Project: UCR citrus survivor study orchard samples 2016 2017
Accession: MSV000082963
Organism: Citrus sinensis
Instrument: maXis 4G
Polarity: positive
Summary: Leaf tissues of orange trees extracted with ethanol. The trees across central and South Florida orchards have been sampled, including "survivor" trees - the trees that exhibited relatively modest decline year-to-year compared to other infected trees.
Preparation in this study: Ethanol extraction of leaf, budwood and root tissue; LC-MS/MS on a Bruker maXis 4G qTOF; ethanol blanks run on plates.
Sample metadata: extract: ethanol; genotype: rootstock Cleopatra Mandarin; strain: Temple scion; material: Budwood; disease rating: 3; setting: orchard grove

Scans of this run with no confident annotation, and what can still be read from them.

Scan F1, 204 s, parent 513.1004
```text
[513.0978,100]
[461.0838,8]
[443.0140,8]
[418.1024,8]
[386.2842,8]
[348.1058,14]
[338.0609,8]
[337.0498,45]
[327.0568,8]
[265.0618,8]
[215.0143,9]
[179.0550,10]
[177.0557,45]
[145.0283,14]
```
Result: Best ion formula, uncertain: C23H22NaO12+. Confidence 0.83.
Peaks:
513.0978 precursor
327.0568 C10H15O12+
265.0618 C18H10NaO+
179.0550 C6H11O6+
177.0557 C10H9O3+
145.0283 C9H5O2+

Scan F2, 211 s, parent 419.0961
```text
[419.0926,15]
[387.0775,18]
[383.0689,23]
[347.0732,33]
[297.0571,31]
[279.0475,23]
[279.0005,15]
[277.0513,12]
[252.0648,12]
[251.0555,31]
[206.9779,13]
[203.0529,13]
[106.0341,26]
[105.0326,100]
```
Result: Best ion formula, uncertain: C20H19O10+. Confidence 0.59.
Peaks:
419.0926 precursor
347.0732 C17H15O8+ loss of C3H4O2
279.0475 C13H11O7+
277.0513 C17H9O4+
251.0555 C12H11O6+
206.9779 C5H3O9+
203.0529 C8H11O6+
105.0326 C7H5O+

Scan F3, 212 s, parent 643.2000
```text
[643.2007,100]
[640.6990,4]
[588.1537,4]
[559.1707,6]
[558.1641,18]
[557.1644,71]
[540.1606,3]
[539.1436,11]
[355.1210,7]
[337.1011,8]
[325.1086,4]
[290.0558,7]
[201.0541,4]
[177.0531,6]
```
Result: Tentatively COc1cc(C2Oc3c(OC)cc(C=CC(=O)OCC4OC(OC(C)(C)C(=O)O)C(O)C(O)C4O)cc3C2CO)ccc1O or a related isomer (C30H36O14, [M+Na]+). Confidence 0.58.
Structure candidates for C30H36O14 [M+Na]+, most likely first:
0.58 COc1cc(C2Oc3c(OC)cc(C=CC(=O)OCC4OC(OC(C)(C)C(=O)O)C(O)C(O)C4O)cc3C2CO)ccc1O
0.42 none of these
Peaks:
643.2007 precursor
539.1436 C24H27O14+
201.0541 C12H9O3+

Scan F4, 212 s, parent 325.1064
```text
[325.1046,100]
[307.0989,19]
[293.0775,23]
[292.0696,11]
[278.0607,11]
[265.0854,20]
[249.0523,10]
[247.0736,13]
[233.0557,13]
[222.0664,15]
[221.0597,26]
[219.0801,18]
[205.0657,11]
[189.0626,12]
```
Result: Composition C19H17O5+; not identified further. May be an in-source fragment.

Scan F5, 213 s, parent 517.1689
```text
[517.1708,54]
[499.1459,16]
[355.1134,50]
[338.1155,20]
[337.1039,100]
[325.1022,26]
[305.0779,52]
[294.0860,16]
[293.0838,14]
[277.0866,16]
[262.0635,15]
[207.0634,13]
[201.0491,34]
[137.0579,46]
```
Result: Best ion formula, uncertain: C26H29O11+. Confidence 0.88.
Peaks:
517.1708 precursor
337.1039 C20H17O5+
305.0779 C19H13O4+
293.0838 C11H17O9+
277.0866 C18H13O3+
207.0634 C11H11O4+

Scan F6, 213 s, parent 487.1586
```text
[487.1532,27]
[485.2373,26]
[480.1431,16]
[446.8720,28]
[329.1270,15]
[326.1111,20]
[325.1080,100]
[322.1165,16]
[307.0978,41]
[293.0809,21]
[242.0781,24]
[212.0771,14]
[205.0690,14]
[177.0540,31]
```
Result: Composition C25H27O10+; not identified further. This scan alone may not settle the call. Confidence 0.93.
Peaks:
325.1080 C19H17O5+
307.0978 C19H15O4+
293.0809 C18H13O4+
205.0690 C8H13O6+
177.0540 C10H9O3+

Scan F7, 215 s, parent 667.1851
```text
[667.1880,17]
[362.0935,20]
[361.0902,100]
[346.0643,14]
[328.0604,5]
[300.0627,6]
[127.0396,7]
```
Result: Tentatively COc1cc(-c2cc(=O)c3c(O)c(OC)c(O)c(OC)c3o2)ccc1OC1OC(COC(=O)CC(C)(O)CC(=O)O)C(O)C(O)C1O or a related isomer (C30H34O17, [M+H]+). Confidence 0.52.
Structure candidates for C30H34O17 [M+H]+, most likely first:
0.13 COc1cc(-c2cc(=O)c3c(O)c(OC)c(OC4OC(COC(=O)CC(C)(O)CC(=O)O)C(O)C(O)C4O)c(OC)c3o2)ccc1O
0.09 COc1cc(-c2cc(=O)c3c(O)c(OC)c(O)c(OC)c3o2)ccc1OC1OC(COC(=O)CC(C)(O)CC(=O)O)C(O)C(O)C1O
0.07 COc1cc(-c2cc(=O)c3c(O)c(OC)c(OC4OC(COC(=O)CC(C)(O)CC(=O)O)C(O)C(O)C4O)cc3o2)cc(OC)c1O (in silico)
0.71 none of these
Peaks:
667.1880 precursor
361.0902 C18H17O8+
127.0396 C6H7O3+

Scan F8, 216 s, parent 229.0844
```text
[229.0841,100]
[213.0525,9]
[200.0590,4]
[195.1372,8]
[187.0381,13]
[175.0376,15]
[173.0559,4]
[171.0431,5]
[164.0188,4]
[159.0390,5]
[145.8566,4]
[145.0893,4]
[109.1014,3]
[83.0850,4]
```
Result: Best ion formula, uncertain: C14H13O3+.

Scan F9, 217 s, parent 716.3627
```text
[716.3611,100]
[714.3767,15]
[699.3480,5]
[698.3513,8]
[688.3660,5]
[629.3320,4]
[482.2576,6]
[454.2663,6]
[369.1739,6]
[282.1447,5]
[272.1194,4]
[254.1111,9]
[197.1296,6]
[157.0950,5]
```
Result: Neutral losses: H2O to 698.3513, CO to 688.3660. Formula: undetermined. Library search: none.

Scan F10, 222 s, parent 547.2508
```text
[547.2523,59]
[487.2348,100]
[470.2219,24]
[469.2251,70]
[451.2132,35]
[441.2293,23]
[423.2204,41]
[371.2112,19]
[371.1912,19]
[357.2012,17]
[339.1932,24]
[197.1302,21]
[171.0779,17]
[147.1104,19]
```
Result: Best ion formula, uncertain: C29H39O10+. This scan alone may not settle the call. Confidence 0.81.
Peaks:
547.2523 precursor
487.2348 C27H35O8+ loss of C2H4O2
469.2251 C27H33O7+ loss of C2H6O3
451.2132 C27H31O6+ loss of C2H8O4
441.2293 C26H33O6+
371.1912 C15H31O10+
339.1932 C22H27O3+

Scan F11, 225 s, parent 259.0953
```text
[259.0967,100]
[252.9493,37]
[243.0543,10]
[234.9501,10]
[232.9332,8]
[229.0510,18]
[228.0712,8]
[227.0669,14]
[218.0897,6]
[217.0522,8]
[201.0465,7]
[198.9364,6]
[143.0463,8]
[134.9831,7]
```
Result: Composition C15H15O4+; not identified further. This scan alone may not settle the call.

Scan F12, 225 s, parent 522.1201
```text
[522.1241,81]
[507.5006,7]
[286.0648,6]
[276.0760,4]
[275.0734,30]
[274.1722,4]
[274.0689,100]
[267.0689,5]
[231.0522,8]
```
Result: Candidate ion formulas, none certain: C27H24NO8S+ (score 0.09, explains 70%). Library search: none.

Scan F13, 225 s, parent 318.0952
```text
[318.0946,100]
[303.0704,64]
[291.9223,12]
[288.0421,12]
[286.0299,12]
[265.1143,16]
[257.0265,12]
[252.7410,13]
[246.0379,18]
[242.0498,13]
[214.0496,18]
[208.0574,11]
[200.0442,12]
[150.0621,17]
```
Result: Best ion formula, uncertain: C16H16NO6+. This scan alone may not settle the call. Some main peaks are unassigned, so the spectrum may be mixed.

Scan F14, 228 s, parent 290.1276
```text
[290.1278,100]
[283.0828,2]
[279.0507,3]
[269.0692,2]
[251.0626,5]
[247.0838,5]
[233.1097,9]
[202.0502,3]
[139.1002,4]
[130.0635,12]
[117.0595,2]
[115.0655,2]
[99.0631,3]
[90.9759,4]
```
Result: Best ion formula, uncertain: C18H16N3O+. This scan alone may not settle the call.

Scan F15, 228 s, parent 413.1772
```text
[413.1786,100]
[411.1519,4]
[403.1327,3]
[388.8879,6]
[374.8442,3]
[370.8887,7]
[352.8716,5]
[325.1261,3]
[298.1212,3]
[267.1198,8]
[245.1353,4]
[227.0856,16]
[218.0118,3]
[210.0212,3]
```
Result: Best ion formula, uncertain: C20H29O9+. This scan alone may not settle the call.

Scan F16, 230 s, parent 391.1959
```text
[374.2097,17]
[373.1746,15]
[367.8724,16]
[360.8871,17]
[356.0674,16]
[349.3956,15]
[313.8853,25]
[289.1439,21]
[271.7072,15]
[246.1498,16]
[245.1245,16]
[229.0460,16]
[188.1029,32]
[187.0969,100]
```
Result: Composition C18H31O9+; not identified further. This scan alone may not settle the call. Some main peaks are unassigned, so the spectrum may be mixed.

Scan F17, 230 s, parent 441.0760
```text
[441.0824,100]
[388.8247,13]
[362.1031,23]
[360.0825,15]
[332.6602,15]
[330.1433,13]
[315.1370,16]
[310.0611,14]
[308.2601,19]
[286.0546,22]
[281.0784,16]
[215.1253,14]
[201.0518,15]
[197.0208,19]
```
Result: Best ion formula, uncertain: C20H18NaO10+. This scan alone may not settle the call.

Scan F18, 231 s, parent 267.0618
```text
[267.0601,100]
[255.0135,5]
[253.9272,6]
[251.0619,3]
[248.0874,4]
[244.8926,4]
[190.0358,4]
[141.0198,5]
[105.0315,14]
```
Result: Composition C14H12NaO4+; not identified further. This ion alone may not settle the call.

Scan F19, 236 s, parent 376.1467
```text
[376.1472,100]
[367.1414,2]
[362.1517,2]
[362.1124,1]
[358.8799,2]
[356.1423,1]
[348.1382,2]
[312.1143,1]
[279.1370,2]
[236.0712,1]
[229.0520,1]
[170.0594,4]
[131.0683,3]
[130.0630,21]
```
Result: Ion C18H22N3O6+, likely [M+H]+ of C18H21N3O6; structure open. This scan alone may not settle the call. Confidence 0.72.
Structure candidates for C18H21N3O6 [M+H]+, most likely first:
0.08 CC(NC(=O)CCC(NC(=O)Cc1c[nH]c2ccccc12)C(=O)O)C(=O)O (in silico)
0.03 CCOC(=O)C(NC(=O)C(Cc1c[nH]c2ccccc12)=NO)C(=O)OCC
0.89 none of these
Peaks:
376.1472 precursor
236.0712 C15H10NO2+
170.0594 C11H8NO+

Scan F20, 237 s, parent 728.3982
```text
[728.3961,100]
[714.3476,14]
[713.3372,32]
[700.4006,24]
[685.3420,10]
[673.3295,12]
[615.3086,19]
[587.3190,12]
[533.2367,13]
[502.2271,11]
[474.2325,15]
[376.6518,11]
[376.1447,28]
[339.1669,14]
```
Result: Best ion formula, uncertain: C36H54N7O9+. Confidence 0.58.
Structure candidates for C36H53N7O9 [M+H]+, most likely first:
0.20 CC(C)CC1NC(=O)C(Cc2ccc(O)cc2)NC(=O)CNC(=O)C(CO)NC(=O)C2CCCN2C(=O)C2CCCN2C(=O)C(CC(C)C)NC1=O
0.11 Citrusin III, CC(C)CC1NC(=O)C2CCCN2C(=O)C(CO)NC(=O)CNC(=O)C(Cc2ccc(O)cc2)NC(=O)C2CCCN2C(=O)C(CC(C)C)NC1=O
0.69 none of these
Peaks:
728.3961 precursor
700.4006 C35H54N7O8+ loss of CO
615.3086 C30H43N6O8+
533.2367 C24H33N6O8+

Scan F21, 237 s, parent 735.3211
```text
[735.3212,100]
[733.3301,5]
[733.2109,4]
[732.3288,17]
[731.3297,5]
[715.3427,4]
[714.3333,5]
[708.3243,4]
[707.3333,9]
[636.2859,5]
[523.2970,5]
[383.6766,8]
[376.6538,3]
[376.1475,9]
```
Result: Best ion formula, uncertain: C37H44N8NaO7+. This scan alone may not settle the call.

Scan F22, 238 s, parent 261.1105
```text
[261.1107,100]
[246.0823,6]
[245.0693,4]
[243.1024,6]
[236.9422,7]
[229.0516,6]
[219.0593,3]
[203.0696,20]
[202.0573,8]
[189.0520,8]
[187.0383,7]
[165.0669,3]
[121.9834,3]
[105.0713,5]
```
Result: Composition C15H17O4+; not identified further. This scan alone may not settle the call.

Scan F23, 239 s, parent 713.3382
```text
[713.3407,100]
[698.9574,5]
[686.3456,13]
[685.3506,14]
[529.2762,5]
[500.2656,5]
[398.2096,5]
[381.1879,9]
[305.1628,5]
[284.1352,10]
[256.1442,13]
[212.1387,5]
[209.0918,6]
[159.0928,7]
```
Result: Ion C37H45N8O7+, likely [M+H]+ of C37H44N8O7; structure open. This scan alone may not settle the call. Confidence 0.92.
Structure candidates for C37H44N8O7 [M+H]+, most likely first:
0.19 CC1NC(=O)CNC(=O)CNC(=O)C(Cc2ccccc2)NC(=O)C(Cc2c[nH]c3ccccc23)NC(=O)C2CCCN2C(=O)C2CCCN2C1=O (in silico)
0.81 none of these
Peaks:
713.3407 precursor
685.3506 C36H45N8O6+ loss of CO
284.1352 C11H18N5O4+
256.1442 C15H18N3O+
212.1387 C10H18N3O2+
209.0918 C10H13N2O3+
159.0928 C10H11N2+

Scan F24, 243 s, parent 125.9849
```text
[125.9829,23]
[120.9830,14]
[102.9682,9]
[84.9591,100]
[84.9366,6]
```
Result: Reads as calcium adduct ion (CaC3H4NO2+). Confidence 0.89.

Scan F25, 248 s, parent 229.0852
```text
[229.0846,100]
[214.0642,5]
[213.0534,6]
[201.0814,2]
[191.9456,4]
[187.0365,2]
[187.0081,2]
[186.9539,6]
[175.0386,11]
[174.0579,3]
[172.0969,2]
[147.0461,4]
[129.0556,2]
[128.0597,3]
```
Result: Best ion formula, uncertain: C14H13O3+.

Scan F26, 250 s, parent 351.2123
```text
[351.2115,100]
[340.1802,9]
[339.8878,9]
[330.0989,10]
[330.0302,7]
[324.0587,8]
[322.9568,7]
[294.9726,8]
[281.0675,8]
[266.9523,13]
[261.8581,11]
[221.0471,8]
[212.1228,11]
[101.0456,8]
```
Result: Composition C18H32NaO5+; not identified further. This ion alone may not settle the call.

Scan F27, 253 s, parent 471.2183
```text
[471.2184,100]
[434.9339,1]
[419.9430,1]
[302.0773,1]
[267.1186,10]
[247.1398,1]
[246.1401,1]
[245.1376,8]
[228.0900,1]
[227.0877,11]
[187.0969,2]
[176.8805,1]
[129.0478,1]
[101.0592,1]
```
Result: Best ion formula, uncertain: C21H36NaO10+. Confidence 0.68.
Structure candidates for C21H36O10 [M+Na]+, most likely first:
0.08 CC(O)COC(=O)CCCCC(=O)OCC(C)OC(=O)CCCCC(=O)OCC(C)O (in silico)
0.04 CC(COC(=O)CCCCC(=O)OCCCO)OC(=O)CCCCC(=O)OCCCO (in silico)
0.88 none of these
Peaks:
471.2184 precursor
267.1186 C12H20NaO5+
227.0877 C9H16NaO5+
187.0969 C9H15O4+
101.0592 C5H9O2+

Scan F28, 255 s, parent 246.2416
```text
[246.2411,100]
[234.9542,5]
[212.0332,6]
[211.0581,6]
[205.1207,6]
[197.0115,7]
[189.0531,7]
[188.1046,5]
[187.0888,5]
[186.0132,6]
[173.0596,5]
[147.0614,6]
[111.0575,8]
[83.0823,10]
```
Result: Best ion formula, uncertain: C14H32NO2+. This scan alone may not settle the call.

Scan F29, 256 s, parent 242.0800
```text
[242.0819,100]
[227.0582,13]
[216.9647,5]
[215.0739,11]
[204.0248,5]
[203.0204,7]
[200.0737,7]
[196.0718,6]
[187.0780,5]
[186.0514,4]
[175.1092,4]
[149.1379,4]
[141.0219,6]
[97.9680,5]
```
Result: Composition C14H12NO3+; not identified further. This scan alone may not settle the call.
